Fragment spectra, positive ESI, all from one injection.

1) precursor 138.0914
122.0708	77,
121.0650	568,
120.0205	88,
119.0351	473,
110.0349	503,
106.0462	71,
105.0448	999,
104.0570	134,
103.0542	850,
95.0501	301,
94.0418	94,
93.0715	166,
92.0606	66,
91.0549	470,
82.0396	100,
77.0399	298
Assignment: Ion formula C8H12NO+; adduct and structure open. Another ion of the same compound would help confirm this. tR 0.4 min.

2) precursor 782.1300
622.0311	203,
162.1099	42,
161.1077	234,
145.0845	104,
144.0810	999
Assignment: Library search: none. Formula: undetermined. Low-mass fragments fit 161.1077 C10H13N2+, 144.0810 C10H10N+. tR 1.1 min.

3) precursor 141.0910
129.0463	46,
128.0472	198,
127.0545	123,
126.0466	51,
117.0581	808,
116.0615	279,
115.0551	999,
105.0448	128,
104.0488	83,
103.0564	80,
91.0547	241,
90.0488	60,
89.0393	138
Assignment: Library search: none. Formula: undetermined. tR 1.2 min.

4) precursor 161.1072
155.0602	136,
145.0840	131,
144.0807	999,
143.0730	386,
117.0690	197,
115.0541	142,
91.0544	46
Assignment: Likely Tryptamine, NCCc1c[nH]c2ccccc12 (C10H12N2, [M+H]+). Confidence 0.83. tR 1.2 min.
Possible structures for C10H12N2 [M+H]+ (probability): Tryptamine, NCCc1c[nH]c2ccccc12 (0.83) | none of these (0.17)
Peak formulas, by exact mass: 91.0544 = C7H7+ loss of C3H6N2 | 115.0541 = C9H7+ loss of CH6N2 | 143.0730 = C10H9N+• | 144.0807 = C10H10N+ loss of NH3

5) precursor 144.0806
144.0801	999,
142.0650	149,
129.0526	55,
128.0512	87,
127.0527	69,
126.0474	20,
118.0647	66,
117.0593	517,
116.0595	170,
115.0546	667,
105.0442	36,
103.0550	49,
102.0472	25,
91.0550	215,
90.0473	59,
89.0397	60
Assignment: Ion formula C10H10N+; adduct and structure open. tR 1.3 min.

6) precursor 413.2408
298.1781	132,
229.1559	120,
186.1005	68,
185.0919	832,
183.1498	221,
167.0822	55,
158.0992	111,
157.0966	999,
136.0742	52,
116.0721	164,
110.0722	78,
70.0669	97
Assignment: Likely formula C19H32N4O6 ([M+H]+, ion C19H33N4O6+). Likely class: Polypeptides. Confidence 0.99. tR 3.2 min.
Possible structures for C19H32N4O6 [M+H]+ (probability): CC(C)CC(NC(=O)C1CCCN1C(=O)C(N)CO)C(=O)N1CCCC1C(=O)O (in silico) (0.08) | CCC(C)C(NC(=O)C1CCCN1C(=O)C(N)CO)C(=O)N1CCCC1C(=O)O (in silico) (0.08) | none of these (0.84)
Peak formulas, by exact mass: 110.0722 = C5H8N3+ | 167.0822 = C8H11N2O2+ | 183.1498 = C10H19N2O+ | 185.0919 = C8H13N2O3+ | 229.1559 = C11H21N2O3+ loss of C8H12N2O3 | 298.1781 = C14H24N3O4+ loss of C5H9NO2

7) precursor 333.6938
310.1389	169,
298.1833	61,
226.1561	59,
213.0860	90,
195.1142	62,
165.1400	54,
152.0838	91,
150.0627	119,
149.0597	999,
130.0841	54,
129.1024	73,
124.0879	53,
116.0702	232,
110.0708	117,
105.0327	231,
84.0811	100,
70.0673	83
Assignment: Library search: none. Formula: undetermined. Low-mass fragments fit 116.0702 C5H10NO2+, 110.0708 C5H8N3+, 84.0811 C5H10N+. tR 3.2 min.

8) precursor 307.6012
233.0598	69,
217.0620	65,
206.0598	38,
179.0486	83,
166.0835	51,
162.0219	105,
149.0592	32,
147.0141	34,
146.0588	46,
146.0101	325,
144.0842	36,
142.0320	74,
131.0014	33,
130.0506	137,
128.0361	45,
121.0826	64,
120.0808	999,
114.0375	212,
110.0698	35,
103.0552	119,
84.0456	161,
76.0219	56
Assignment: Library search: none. Formula: undetermined. Low-mass fragments fit 103.0552 C8H7+. tR 3.7 min.

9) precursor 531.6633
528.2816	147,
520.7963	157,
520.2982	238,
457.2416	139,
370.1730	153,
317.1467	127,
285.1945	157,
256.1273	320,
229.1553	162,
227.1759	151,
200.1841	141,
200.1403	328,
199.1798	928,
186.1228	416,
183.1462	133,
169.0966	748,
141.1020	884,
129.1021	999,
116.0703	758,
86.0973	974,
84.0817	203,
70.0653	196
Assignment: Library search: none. Formula: undetermined. Low-mass fragments fit 116.0703 C5H10NO2+, 86.0973 C5H12N+, 84.0817 C5H10N+, 70.0653 C4H8N+. Commonly read as 86.0973 (leucine or isoleucine immonium), 84.0817 (lysine or pipecolate immonium), 70.0653 (proline immonium), though other structures fit. tR 3.9 min.

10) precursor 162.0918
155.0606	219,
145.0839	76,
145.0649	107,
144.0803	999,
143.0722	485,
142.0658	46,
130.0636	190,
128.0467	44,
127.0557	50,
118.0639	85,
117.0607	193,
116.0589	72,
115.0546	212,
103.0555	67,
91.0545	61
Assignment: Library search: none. Formula: undetermined. Precursor loses NH3 to 145.0649. Low-mass fragments fit 144.0803 C10H10N+, 115.0546 C9H7+, 91.0545 C7H7+. tR 3.9 min.

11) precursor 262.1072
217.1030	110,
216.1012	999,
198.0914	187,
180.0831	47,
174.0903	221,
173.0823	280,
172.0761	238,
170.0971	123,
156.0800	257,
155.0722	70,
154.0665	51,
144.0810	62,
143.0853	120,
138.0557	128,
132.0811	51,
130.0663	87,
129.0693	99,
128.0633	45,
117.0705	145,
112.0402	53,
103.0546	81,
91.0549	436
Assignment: Likely formula C14H15NO4 ([M+H]+, ion C14H16NO4+). Confidence 0.91. tR 4.3 min.
Peak formulas, by exact mass: 91.0549 = C7H7+ loss of C7H9NO4 | 103.0546 = C8H7+ loss of C6H9NO4 | 112.0402 = C5H6NO2+ loss of C9H10O2 | 117.0705 = C9H9+ loss of C5H7NO4 | 129.0693 = C10H9+ loss of C4H7NO4 | 130.0663 = C9H8N+ loss of C5H8O4 | 132.0811 = C9H10N+ loss of C5H6O4 | 138.0557 = C7H8NO2+ loss of C7H8O2 | 143.0853 = C11H11+ loss of C3H5NO4 | 144.0810 = C10H10N+ loss of C4H6O4 | 154.0665 = C11H8N+ loss of C3H8O4 | 170.0971 = C12H12N+ loss of C2H4O4 | 172.0761 = C11H10NO+ loss of C3H6O3 | 173.0823 = C8H13O4+ loss of C6H3N | 198.0914 = C13H12NO+ loss of CH2O2 + H2O

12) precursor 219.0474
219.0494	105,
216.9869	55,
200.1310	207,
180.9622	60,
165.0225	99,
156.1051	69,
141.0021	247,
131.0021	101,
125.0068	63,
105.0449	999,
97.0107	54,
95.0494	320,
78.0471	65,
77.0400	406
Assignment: Ion formula probably C12H11O2S+. The call may need more than this one scan. Much of the strong signal is not assigned to this ion. tR 5.4 min.

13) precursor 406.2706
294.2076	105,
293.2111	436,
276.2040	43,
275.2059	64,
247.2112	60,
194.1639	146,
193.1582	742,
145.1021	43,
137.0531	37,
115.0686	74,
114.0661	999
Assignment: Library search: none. Ranked ion formulas (unconfirmed): C22H36N3O4+ (71% of fragment height). The first would be C22H35N3O4 as [M+H]+. Assuming C22H36N3O4+: peaks explained: 294.2076 C17H28NO3+, 293.2111 C18H29O3+, 145.1021 C11H13+, 114.0661 C4H8N3O+. tR 5.6 min.

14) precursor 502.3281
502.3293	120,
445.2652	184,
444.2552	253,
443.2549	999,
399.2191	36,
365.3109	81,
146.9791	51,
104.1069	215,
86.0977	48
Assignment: Likely formula C24H50NO6P ([M+Na]+, ion C24H50NNaO6P+). Confidence 0.99. tR 7.2 min.
Peak formulas, by exact mass: 104.1069 = C5H14NO+ | 443.2549 = C21H41NaO6P+ loss of C3H9N | 502.3293 = C24H50NNaO6P+ precursor

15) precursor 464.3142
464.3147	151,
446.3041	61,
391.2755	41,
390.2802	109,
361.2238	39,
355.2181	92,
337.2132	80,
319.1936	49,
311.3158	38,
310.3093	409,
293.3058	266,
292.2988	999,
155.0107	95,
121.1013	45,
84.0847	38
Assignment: Ion formula C23H47NO6P+; adduct and structure open. A better scan would help confirm this. tR 7.3 min.

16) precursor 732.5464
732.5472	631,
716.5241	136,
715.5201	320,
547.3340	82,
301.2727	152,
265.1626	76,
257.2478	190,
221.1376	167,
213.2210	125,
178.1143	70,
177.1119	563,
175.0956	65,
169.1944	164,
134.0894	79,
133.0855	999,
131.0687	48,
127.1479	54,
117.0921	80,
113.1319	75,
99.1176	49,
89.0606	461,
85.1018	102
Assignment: [M+NH4]+ of C36H74O13; a weak lead is CCCCCCCCCCCCOCCOCCOCCOCCOCCOCCOCCOCCOCCOCCOCCOCCO or something close to it. Confidence 0.52. tR 7.8 min.
Possible structures for C36H74O13 [M+NH4]+ (probability): CCCCCCCCCCCCOCCOCCOCCOCCOCCOCCOCCOCCOCCOCCOCCOCCO (0.42) | none of these (0.58)
Peak formulas, by exact mass: 85.1018 = C6H13+ | 89.0606 = C4H9O2+ | 99.1176 = C7H15+ | 113.1319 = C8H17+ | 117.0921 = C6H13O2+ | 127.1479 = C9H19+ | 133.0855 = C6H13O3+ | 177.1119 = C8H17O4+ | 213.2210 = C14H29O+ | 257.2478 = C16H33O2+ | 547.3340 = C24H51O13+ loss of C12H27N | 715.5201 = C36H75O13+ loss of NH3 | 732.5472 = C36H78NO13+ precursor

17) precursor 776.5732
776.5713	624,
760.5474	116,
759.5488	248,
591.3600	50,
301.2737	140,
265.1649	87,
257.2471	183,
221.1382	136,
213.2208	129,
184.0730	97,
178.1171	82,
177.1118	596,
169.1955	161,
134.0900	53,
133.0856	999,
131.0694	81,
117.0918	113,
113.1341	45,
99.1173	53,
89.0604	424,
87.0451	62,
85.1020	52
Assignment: [M+NH4]+ of C38H78O14; a weak lead is CCCCCCCCCCCCOCCOCCOCCOCCOCCOCCOCCOCCOCCOCCOCCOCCOCCO or something close to it. Likely class: Organooxygen compounds. Confidence 0.52. tR 7.8 min.
Possible structures for C38H78O14 [M+NH4]+ (probability): CCCCCCCCCCCCOCCOCCOCCOCCOCCOCCOCCOCCOCCOCCOCCOCCOCCO (0.37) | none of these (0.63)
Peak formulas, by exact mass: 85.1020 = C6H13+ | 87.0451 = C4H7O2+ | 89.0604 = C4H9O2+ | 99.1173 = C7H15+ | 117.0918 = C6H13O2+ | 133.0856 = C6H13O3+ | 169.1955 = C12H25+ | 177.1118 = C8H17O4+ | 213.2208 = C14H29O+ | 221.1382 = C10H21O5+ | 257.2471 = C16H33O2+ | 265.1649 = C12H25O6+ | 301.2737 = C18H37O3+ | 591.3600 = C26H55O14+ loss of C12H27N | 759.5488 = C38H79O14+ loss of NH3 | 760.5474 = C37H78NO14+ loss of CH4 | 776.5713 = C38H82NO14+ precursor

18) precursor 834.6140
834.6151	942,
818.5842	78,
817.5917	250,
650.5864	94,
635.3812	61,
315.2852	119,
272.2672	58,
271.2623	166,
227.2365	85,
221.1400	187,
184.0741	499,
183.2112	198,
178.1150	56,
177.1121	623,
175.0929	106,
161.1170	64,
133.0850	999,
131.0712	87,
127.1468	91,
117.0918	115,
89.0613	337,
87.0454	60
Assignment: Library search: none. Formula: undetermined. Precursor loses NH3 to 817.5917. Low-mass fragments fit 131.0712 C6H11O3+, 117.0918 C6H13O2+. tR 8.1 min.

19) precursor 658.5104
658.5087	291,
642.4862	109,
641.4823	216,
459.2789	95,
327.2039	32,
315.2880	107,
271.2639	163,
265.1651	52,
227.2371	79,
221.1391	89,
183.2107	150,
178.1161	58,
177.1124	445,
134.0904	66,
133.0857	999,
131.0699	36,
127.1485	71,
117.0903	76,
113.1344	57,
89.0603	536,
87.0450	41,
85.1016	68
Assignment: Likely formula C33H68O11 ([M+NH4]+, ion C33H72NO11+). Confidence 0.99. tR 8.2 min.
Possible structures for C33H68O11 [M+NH4]+ (probability): C13-Alcohol-10-ethoxylate, CCCCCCCCCCCCCOCCOCCOCCOCCOCCOCCOCCOCCOCCOCCO (0.26) | CC(C)CCCCCCCCCCOCCOCCOCCOCCOCCOCCOCCOCCOCCOCCO (0.09) | none of these (0.65)
Peak formulas, by exact mass: 85.1016 = C6H13+ | 87.0450 = C4H7O2+ | 89.0603 = C4H9O2+ | 127.1485 = C9H19+ | 133.0857 = C6H13O3+ | 177.1124 = C8H17O4+ | 183.2107 = C13H27+ | 221.1391 = C10H21O5+ | 227.2371 = C15H31O+ | 265.1651 = C12H25O6+ | 271.2639 = C17H35O2+ | 459.2789 = C20H43O11+ loss of C13H29N | 641.4823 = C33H69O11+ loss of NH3 | 658.5087 = C33H72NO11+ precursor

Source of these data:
Source given for the study: food metagenome
MS platform: maXis
Study design: A test dataset of diverse food samples (plant, meat, dairy, fish, processed foods) analysed by untargeted LC-MS/MS for a food ontology and metabolomics workshop. Each run is a different food item; no experimental intervention is designed.
Preparation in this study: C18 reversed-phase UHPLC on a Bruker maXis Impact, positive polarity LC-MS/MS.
Sample: material: veal shoulder roast, cooked; setting: food; rerun: yes; method: maXis Impact C18 RP-UHPLC positive mode
Data set: GFOP CMI workshop test data
Tags: CMI workshop
Repository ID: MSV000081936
